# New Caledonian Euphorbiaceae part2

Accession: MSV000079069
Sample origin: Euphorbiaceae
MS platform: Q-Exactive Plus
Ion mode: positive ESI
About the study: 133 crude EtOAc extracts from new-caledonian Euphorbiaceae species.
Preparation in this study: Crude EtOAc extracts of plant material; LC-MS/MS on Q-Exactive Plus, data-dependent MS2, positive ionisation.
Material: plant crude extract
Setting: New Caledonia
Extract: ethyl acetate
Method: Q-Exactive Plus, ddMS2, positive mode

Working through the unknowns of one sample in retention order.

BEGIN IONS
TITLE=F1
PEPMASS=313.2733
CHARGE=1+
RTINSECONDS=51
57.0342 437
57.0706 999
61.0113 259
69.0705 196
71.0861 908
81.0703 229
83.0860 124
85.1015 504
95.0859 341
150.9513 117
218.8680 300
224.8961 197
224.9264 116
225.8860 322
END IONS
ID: By mass alone: 95.0859 C7H11+, 85.1015 C6H13+, 83.0860 C6H11+, 81.0703 C6H9+, 71.0861 C5H11+, 69.0705 C5H9+.

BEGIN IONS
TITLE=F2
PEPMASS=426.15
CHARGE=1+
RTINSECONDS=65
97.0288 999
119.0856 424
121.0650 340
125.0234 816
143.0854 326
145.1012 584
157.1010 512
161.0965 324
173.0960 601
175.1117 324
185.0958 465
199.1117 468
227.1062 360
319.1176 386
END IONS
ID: By mass alone: 157.1010 C12H13+, 145.1012 C11H13+, 143.0854 C11H11+, 125.0234 C6H5O3+, 121.0650 C8H9O+, 119.0856 C9H11+, 97.0288 C5H5O2+.

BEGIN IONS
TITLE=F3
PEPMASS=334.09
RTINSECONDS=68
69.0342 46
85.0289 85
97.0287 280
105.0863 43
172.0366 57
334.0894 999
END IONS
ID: By mass alone: 97.0287 C5H5O2+, 85.0289 C4H5O2+.

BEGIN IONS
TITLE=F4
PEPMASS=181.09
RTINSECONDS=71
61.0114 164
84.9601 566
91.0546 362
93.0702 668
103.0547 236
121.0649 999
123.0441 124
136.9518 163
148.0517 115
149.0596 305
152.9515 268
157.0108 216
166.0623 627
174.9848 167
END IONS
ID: Unassigned.

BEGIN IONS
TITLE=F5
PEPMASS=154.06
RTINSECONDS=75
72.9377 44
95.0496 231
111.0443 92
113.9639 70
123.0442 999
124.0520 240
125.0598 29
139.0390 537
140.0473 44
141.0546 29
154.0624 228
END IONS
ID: By mass alone: 111.0443 C6H7O2+.

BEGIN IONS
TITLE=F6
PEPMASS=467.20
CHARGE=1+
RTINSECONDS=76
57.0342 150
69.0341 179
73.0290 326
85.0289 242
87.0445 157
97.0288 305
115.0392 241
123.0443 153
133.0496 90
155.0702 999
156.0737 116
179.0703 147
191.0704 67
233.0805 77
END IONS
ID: By mass alone: 155.0702 C8H11O3+, 133.0496 C5H9O4+, 123.0443 C7H7O2+, 115.0392 C5H7O3+, 97.0288 C5H5O2+, 87.0445 C4H7O2+, 85.0289 C4H5O2+, 73.0290 C3H5O2+, 69.0341 C4H5O+.

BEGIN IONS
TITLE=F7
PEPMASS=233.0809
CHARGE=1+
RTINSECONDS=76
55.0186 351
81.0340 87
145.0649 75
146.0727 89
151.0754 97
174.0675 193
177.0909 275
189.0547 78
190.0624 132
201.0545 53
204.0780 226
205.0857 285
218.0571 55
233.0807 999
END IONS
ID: By mass alone: 81.0340 C5H5O+.

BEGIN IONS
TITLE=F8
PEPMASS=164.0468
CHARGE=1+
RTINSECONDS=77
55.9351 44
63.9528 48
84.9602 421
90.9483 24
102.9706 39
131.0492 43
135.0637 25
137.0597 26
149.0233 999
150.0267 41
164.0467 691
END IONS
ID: Probably not a sample metabolite as such: calcium adduct ion, CaC3H12N2O3+. Estimated probability 0.61.

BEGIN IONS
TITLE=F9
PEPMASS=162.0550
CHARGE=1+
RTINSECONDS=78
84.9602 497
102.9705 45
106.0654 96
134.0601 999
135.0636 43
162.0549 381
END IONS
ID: By mass alone: 106.0654 C7H8N+.

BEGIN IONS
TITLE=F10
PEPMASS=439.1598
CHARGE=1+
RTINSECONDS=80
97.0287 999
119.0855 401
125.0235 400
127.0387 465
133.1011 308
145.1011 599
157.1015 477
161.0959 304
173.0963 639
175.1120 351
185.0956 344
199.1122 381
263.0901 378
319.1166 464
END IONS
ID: By mass alone: 157.1015 C12H13+, 145.1011 C11H13+, 133.1011 C10H13+, 125.0235 C6H5O3+, 119.0855 C9H11+, 97.0287 C5H5O2+.

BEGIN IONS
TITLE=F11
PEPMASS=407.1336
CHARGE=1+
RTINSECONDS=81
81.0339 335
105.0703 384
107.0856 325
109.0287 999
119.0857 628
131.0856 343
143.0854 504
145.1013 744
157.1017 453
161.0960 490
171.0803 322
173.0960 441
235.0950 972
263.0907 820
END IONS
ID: By mass alone: 161.0960 C11H13O+, 157.1017 C12H13+, 145.1013 C11H13+, 143.0854 C11H11+, 131.0856 C10H11+, 119.0857 C9H11+, 109.0287 C6H5O2+, 107.0856 C8H11+, 105.0703 C8H9+, 81.0339 C5H5O+.

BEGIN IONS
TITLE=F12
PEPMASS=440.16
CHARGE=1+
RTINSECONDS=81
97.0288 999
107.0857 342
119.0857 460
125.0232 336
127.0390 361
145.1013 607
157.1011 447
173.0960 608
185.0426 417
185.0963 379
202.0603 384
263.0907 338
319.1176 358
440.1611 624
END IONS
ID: By mass alone: 157.1011 C12H13+, 145.1013 C11H13+, 127.0390 C6H7O3+, 125.0232 C6H5O3+, 119.0857 C9H11+, 107.0857 C8H11+, 97.0288 C5H5O2+.

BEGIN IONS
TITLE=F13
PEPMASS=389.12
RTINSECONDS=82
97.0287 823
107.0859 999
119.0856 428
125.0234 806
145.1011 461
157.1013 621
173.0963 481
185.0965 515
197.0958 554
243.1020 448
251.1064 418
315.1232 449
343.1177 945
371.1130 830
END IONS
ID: By mass alone: 157.1013 C12H13+, 145.1011 C11H13+, 125.0234 C6H5O3+, 119.0856 C9H11+, 107.0859 C8H11+, 97.0287 C5H5O2+.

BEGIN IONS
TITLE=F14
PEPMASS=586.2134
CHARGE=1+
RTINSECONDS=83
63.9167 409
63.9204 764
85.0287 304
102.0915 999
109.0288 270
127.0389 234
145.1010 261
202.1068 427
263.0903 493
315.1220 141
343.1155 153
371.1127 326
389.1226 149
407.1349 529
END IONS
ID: By mass alone: 145.1010 C11H13+, 127.0389 C6H7O3+, 109.0288 C6H5O2+, 102.0915 C5H12NO+, 85.0287 C4H5O2+.

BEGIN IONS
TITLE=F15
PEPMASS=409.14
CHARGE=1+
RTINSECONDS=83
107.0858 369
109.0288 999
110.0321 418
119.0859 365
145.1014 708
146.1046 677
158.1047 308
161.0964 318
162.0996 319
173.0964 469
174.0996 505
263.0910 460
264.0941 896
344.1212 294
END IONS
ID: Ion formula probably C20H23O9+. What was isolated is the M+2 isotope of that ion.

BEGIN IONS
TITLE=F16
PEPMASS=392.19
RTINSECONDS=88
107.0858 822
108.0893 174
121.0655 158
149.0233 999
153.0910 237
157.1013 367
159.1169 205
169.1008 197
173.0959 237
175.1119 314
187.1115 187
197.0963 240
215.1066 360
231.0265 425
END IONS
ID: By mass alone: 159.1169 C12H15+, 157.1013 C12H13+, 121.0655 C8H9O+, 107.0858 C8H11+.

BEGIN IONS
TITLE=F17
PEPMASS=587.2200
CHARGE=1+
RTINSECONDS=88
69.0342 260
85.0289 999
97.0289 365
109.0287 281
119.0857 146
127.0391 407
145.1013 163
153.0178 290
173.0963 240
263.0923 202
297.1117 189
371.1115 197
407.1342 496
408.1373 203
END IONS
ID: By mass alone: 145.1013 C11H13+, 127.0391 C6H7O3+, 119.0857 C9H11+, 109.0287 C6H5O2+, 97.0289 C5H5O2+, 85.0289 C4H5O2+.

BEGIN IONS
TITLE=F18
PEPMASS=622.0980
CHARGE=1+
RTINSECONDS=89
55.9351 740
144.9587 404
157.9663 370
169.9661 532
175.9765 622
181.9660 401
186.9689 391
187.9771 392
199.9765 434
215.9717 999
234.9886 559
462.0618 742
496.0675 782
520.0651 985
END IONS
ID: Not annotated.

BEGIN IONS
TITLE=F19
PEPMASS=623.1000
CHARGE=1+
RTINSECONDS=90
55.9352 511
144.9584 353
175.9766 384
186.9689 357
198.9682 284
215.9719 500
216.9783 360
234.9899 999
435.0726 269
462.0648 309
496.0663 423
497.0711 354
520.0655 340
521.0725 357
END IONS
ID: Likely inorganic or metal-containing ion. Estimated probability 0.80.

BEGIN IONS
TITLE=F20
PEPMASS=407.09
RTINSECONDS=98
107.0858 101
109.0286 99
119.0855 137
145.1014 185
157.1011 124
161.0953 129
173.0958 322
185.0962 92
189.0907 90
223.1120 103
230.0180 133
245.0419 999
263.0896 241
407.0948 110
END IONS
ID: By mass alone: 157.1011 C12H13+, 145.1014 C11H13+, 119.0855 C9H11+, 109.0286 C6H5O2+, 107.0858 C8H11+.

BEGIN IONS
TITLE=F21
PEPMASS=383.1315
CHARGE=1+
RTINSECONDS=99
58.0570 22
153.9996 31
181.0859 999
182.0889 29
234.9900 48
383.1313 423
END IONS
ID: No annotation.

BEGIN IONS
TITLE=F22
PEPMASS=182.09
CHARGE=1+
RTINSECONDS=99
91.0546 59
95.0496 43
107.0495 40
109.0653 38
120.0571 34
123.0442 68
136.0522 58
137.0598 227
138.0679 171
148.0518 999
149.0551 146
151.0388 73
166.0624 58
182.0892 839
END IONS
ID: Not annotated.

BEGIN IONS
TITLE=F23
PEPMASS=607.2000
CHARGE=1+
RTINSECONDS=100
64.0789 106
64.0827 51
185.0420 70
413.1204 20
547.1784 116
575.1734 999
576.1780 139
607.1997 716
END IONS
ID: Unknown.

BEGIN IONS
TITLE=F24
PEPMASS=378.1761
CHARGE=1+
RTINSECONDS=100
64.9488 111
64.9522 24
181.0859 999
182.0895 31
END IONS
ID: Unknown.

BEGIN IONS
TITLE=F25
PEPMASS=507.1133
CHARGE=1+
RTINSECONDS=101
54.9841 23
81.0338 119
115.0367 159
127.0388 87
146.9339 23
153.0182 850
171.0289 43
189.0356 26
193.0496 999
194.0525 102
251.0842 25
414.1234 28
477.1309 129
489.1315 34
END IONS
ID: By mass alone: 127.0388 C6H7O3+, 81.0338 C5H5O+.

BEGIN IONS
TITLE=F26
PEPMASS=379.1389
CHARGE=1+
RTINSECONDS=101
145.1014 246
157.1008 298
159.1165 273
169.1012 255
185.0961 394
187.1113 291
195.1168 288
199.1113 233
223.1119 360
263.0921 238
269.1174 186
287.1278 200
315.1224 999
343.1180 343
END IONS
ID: By mass alone: 169.1012 C13H13+, 145.1014 C11H13+.

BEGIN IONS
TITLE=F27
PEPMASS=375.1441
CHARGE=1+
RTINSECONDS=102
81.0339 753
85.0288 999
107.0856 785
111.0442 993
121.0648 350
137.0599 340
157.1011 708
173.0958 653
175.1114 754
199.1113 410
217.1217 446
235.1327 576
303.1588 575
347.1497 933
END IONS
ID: By mass alone: 157.1011 C12H13+, 121.0648 C8H9O+, 111.0442 C6H7O2+, 107.0856 C8H11+, 85.0288 C4H5O2+, 81.0339 C5H5O+.

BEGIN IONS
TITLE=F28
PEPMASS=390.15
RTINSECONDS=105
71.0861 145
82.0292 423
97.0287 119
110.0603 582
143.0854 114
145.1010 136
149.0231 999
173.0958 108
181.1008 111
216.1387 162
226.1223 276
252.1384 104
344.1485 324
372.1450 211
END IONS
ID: By mass alone: 149.0231 C8H5O3+, 145.1010 C11H13+, 143.0854 C11H11+, 110.0603 C6H8NO+, 97.0287 C5H5O2+, 82.0292 C4H4NO+, 71.0861 C5H11+. Commonly read as 149.0231 (phthalate), though other structures fit.

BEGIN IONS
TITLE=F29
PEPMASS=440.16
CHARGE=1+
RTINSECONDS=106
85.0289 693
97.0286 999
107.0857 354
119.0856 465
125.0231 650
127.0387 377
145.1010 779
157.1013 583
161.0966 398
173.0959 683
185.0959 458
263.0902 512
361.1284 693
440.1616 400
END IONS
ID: By mass alone: 157.1013 C12H13+, 145.1010 C11H13+, 125.0231 C6H5O3+, 119.0856 C9H11+, 107.0857 C8H11+, 97.0286 C5H5O2+, 85.0289 C4H5O2+.
